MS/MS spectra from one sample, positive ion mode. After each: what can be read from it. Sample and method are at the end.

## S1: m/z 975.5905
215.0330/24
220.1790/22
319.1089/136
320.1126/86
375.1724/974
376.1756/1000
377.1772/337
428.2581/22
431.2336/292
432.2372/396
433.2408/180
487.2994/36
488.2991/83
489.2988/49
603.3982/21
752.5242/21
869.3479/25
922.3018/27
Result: Tentative composition C58H87O8P2+. What was isolated is the M+2 isotope of that ion. Retention time: 951 s.

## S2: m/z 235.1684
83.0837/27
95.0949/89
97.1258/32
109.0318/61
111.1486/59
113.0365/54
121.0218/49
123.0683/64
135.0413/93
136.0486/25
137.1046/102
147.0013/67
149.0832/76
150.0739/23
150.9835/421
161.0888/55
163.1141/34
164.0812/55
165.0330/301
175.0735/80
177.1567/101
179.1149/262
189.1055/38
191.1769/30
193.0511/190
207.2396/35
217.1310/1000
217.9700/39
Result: The ion is C15H23O2+. This scan alone may not settle the call. Much of the strong signal is not assigned to this ion. Retention time: 893 s.

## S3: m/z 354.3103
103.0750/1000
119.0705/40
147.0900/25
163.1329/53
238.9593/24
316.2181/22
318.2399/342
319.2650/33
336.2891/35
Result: Likely siloxane background ion. This scan alone may not settle the call. Confidence 0.93. Retention time: 902 s.

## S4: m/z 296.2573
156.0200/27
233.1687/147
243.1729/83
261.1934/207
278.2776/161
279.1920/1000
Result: The ion is C18H34NO2+. This scan alone may not settle the call. Much of the strong signal is not assigned to this ion. Retention time: 932 s.

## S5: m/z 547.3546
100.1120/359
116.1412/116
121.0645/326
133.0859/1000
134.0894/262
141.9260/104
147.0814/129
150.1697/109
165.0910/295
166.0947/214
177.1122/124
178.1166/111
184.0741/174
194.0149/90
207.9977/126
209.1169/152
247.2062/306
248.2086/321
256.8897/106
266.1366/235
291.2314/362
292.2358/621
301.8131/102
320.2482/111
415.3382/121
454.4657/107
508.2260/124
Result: Low-mass fragments fit 133.0859 C6H13O3+, 100.1120 C6H14N+. Formula: undetermined. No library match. Retention time: 926 s.

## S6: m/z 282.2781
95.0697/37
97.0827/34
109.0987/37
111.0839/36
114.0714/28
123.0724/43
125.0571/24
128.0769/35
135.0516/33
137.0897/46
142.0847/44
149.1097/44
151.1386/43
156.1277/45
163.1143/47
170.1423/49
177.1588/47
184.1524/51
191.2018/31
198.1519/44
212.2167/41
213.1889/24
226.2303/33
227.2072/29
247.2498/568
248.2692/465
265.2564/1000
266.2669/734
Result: Tentative composition C18H36NO+. Much of the strong signal is not assigned to this ion. Retention time: 912 s.

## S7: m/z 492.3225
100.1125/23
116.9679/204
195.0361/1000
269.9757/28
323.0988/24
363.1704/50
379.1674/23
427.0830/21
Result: Tentative composition C28H47NO4P+. This ion alone may not settle the call. Confidence 0.64. Retention time: 972 s.
Peak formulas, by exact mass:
  363.1704: C20H28O4P+

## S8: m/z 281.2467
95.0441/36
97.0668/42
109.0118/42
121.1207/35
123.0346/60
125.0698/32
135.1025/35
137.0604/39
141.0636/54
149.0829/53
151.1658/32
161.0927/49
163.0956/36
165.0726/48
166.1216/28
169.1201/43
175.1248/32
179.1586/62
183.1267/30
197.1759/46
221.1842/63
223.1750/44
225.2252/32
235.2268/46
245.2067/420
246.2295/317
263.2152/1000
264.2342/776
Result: The ion is C18H33O2+. This scan alone may not settle the call. Much of the strong signal is not assigned to this ion. Retention time: 908 s.

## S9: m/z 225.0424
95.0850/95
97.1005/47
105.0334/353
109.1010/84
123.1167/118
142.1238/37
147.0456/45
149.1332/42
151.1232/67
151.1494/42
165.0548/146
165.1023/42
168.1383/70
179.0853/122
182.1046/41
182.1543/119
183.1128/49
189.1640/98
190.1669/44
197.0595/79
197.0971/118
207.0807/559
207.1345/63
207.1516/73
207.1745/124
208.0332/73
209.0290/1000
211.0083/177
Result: Formula: undetermined. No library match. Retention time: 997 s.

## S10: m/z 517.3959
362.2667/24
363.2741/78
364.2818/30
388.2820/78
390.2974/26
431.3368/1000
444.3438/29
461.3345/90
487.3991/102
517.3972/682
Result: Tentative formulas, best first: C29H54N2NaO4+ 0.18. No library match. Retention time: 1021 s.

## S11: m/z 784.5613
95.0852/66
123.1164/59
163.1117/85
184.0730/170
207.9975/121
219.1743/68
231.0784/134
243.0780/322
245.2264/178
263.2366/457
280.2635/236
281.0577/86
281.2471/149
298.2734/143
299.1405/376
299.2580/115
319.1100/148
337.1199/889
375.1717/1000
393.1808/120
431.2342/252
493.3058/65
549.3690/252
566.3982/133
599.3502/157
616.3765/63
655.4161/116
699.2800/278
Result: Low-mass fragments fit 163.1117 C11H15O+, 123.1164 C9H15+, 95.0852 C7H11+. Formula: undetermined. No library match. Retention time: 941 s.

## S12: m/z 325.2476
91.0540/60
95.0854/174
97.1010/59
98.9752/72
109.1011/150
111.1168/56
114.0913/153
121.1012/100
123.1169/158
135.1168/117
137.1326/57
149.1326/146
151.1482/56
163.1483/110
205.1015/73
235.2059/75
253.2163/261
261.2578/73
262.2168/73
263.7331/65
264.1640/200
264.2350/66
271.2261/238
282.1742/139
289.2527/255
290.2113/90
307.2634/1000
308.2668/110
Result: Tentative composition C18H33N2O3+. This scan alone may not settle the call. Retention time: 890 s.

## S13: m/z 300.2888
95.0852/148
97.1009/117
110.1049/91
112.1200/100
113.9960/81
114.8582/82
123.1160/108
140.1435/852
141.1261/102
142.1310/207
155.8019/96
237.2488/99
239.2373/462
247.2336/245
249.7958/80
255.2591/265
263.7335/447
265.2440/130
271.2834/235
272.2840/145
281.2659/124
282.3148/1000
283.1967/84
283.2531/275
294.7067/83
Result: The ion is C18H38NO2+. Retention time: 916 s.

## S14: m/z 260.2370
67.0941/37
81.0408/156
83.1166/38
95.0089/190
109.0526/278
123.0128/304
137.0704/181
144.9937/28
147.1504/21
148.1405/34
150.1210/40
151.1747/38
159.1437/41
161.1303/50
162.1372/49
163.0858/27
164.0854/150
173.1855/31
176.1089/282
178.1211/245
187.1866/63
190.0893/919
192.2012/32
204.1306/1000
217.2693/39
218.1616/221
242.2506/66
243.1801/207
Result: The ion is C18H30N+. This scan alone may not settle the call. Much of the strong signal is not assigned to this ion. Retention time: 907 s.

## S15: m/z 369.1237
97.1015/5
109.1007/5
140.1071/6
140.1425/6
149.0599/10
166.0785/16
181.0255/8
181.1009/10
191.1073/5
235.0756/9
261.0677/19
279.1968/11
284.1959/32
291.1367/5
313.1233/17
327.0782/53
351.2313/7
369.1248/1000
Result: The ion is C21H22O4P+. This scan alone may not settle the call. Retention time: 1024 s.

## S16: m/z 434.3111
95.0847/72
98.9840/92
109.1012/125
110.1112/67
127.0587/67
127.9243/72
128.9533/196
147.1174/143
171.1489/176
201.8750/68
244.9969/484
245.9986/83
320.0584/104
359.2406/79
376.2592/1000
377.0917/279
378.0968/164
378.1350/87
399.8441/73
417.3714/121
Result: Low-mass fragments fit 147.1174 C11H15+, 109.1012 C8H13+. Formula: undetermined. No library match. Retention time: 881 s.

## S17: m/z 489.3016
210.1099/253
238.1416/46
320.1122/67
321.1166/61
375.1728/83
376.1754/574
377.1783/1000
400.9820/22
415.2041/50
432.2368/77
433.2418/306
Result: Tentative composition C29H44O4P+. What was isolated is the M+2 isotope of that ion. Retention time: 933 s.

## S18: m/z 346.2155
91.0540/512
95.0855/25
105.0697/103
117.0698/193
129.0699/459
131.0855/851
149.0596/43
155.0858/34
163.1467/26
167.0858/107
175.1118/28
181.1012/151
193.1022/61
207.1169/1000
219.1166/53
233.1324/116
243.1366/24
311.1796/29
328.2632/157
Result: Tentative composition C24H28NO+. Confidence 0.82. Retention time: 1005 s.
Peak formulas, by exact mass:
  91.0540: C7H7+
  105.0697: C8H9+
  117.0698: C9H9+
  129.0699: C10H9+
  131.0855: C10H11+
  167.0858: C13H11+
  181.1012: C14H13+
  193.1022: C15H13+
  207.1169: C16H15+
  219.1166: C17H15+
  233.1324: C18H17+

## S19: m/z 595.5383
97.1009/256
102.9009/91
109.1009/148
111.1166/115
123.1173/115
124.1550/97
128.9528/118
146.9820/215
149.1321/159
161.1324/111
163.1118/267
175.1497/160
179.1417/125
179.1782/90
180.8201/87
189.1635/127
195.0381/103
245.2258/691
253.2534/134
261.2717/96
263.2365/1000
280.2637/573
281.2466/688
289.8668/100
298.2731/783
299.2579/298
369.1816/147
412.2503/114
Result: Tentative composition C36H71N2O4+. This scan alone may not settle the call. Confidence 0.81. Retention time: 981 s.
Peak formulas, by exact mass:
  97.1009: C7H13+
  109.1009: C8H13+
  111.1166: C8H15+
  123.1173: C9H15+
  149.1321: C11H17+
  161.1324: C12H17+
  163.1118: C11H15O+
  189.1635: C14H21+
  245.2258: C18H29+
  253.2534: C17H33O+
  263.2365: C18H31O+
  280.2637: C18H34NO+
  281.2466: C18H33O2+
  298.2731: C18H36NO2+
  299.2579: C18H35O3+

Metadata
Source: Homo sapiens
Acquired on: LTQ Orbitrap Velos
Sample: material: Calu-3 2B4 cells; method: lipidomics, positive mode; time: 18 hours; treatment: MERS-CoV expressing RFP infection
Study: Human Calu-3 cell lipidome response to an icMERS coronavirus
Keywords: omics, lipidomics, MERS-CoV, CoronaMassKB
